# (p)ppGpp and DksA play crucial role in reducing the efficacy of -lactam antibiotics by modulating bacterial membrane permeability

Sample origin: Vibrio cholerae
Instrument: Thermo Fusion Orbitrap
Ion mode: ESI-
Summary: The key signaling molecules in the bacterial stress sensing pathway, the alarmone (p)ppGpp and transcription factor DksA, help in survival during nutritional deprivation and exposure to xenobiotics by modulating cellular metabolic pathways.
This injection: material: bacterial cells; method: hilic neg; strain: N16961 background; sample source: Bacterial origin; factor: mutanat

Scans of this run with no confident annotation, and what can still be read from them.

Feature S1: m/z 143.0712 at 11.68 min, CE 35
59.0135	999	C2H3O2- (loss of C5H8O)
72.8799	24
80.9165	33
127.8299	24
Annotation: Ion C7H11O3-, likely [M-H]- of C7H12O3; structure open. Confidence 0.80. The spectrum may be mixed.

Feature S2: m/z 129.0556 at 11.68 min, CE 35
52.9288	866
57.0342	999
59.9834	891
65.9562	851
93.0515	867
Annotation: Composition C6H9O3-; not identified further. Some main peaks are unassigned, so the spectrum may be mixed.

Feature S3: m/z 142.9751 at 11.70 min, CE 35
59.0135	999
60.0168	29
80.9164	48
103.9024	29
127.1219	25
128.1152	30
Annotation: Tentative composition C2H4ClO5-. This ion alone may not settle the call. Confidence 0.82. The spectrum may be mixed.
